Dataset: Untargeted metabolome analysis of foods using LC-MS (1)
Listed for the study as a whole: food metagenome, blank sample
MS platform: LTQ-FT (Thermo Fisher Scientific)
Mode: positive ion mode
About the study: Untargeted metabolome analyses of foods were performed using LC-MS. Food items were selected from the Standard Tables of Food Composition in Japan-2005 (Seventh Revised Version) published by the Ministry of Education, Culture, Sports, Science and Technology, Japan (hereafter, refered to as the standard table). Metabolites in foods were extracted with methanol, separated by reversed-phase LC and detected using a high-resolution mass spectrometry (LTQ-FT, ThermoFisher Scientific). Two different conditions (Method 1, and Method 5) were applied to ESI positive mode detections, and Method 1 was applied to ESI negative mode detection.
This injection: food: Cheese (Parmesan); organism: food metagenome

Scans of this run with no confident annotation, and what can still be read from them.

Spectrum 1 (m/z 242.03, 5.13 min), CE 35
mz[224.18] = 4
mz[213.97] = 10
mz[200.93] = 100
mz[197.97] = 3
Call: Likely inorganic or metal-containing ion. (p = 0.65)

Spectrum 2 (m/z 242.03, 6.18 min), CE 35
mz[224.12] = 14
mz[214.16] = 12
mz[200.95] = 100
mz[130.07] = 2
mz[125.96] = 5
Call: Likely inorganic or metal-containing ion. (p = 0.65)

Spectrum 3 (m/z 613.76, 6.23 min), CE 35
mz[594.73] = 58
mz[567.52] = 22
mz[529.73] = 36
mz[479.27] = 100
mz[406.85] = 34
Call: Likely inorganic or metal-containing ion. (p = 0.65)

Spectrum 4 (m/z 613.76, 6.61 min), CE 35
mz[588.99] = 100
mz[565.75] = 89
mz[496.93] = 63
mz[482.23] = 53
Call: Likely inorganic or metal-containing ion. (p = 0.65)

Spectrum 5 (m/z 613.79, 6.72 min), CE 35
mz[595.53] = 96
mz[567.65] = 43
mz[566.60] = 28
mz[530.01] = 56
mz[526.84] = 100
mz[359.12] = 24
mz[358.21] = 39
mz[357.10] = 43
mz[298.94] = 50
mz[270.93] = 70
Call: Likely inorganic or metal-containing ion. (p = 0.65)

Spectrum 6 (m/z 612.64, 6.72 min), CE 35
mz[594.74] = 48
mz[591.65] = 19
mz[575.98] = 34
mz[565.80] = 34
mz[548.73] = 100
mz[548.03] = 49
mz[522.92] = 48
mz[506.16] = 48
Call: Likely inorganic or metal-containing ion. (p = 0.65)

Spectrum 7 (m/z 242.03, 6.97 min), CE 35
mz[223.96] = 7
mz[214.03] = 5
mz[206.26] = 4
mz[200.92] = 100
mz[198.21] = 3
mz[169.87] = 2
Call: Likely inorganic or metal-containing ion. (p = 0.65)

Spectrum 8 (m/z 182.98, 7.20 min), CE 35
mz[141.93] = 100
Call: Likely inorganic or metal-containing ion. (p = 0.65)

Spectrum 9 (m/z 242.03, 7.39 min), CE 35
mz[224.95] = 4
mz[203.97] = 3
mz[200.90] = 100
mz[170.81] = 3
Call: Likely inorganic or metal-containing ion. (p = 0.65)

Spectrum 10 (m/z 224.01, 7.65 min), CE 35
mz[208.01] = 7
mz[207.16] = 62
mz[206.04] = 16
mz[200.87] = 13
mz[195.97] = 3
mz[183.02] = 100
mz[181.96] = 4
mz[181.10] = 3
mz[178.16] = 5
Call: Likely inorganic or metal-containing ion. This scan alone may not settle the call. (p = 0.78)

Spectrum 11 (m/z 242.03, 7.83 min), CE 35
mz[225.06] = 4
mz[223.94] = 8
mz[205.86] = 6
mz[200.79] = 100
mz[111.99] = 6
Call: Likely inorganic or metal-containing ion. (p = 0.65)

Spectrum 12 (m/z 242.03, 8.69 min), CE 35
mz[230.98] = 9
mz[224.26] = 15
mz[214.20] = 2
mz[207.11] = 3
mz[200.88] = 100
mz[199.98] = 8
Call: Likely inorganic or metal-containing ion. (p = 0.65)

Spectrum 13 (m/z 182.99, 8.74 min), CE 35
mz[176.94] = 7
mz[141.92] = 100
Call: Likely inorganic or metal-containing ion. (p = 0.65)

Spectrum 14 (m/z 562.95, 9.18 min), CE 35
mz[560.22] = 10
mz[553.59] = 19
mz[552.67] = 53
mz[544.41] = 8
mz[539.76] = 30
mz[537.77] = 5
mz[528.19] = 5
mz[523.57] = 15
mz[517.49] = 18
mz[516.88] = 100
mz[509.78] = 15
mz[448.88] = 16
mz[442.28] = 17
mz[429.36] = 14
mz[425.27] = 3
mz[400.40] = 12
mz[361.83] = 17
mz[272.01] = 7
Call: Likely inorganic or metal-containing ion. (p = 0.65)

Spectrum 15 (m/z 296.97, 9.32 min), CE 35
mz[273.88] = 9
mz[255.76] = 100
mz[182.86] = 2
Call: Likely inorganic or metal-containing ion. (p = 0.65)

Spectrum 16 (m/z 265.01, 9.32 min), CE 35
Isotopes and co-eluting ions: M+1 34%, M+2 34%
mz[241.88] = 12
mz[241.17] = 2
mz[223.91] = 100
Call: Likely inorganic or metal-containing ion. This scan alone may not settle the call. (p = 0.78)

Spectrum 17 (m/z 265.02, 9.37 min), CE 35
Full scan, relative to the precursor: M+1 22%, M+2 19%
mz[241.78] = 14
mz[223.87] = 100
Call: Likely inorganic or metal-containing ion. This scan alone may not settle the call. (p = 0.78)

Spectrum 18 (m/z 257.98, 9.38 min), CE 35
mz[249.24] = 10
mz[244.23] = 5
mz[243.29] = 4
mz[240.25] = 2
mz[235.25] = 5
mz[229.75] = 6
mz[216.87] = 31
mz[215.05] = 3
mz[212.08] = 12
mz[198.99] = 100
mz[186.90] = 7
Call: Likely inorganic or metal-containing ion. This scan alone may not settle the call. (p = 0.78)

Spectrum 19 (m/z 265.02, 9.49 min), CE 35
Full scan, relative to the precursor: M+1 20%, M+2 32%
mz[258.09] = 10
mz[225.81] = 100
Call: Likely inorganic or metal-containing ion. This scan alone may not settle the call. (p = 0.78)

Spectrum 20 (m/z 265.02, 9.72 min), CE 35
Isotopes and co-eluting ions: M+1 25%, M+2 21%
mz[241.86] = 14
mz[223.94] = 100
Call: Likely inorganic or metal-containing ion. (p = 0.80)

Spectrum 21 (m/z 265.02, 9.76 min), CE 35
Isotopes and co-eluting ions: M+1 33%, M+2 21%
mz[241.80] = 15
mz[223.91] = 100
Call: Likely inorganic or metal-containing ion. (p = 0.80)

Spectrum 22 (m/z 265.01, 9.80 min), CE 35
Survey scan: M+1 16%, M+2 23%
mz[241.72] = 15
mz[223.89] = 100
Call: Likely inorganic or metal-containing ion. This scan alone may not settle the call. (p = 0.78)

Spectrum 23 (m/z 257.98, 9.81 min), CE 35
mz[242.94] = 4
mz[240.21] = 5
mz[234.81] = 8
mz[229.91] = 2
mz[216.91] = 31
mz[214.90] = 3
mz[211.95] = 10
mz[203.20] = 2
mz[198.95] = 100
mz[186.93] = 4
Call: Likely inorganic or metal-containing ion. (p = 0.80)

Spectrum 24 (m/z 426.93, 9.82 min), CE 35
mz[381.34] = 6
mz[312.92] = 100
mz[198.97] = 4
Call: Likely inorganic or metal-containing ion. (p = 0.65)

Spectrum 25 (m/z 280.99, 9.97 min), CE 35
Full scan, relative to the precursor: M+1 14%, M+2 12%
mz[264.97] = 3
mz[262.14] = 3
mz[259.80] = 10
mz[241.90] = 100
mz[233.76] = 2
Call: Likely inorganic or metal-containing ion. (p = 0.65)
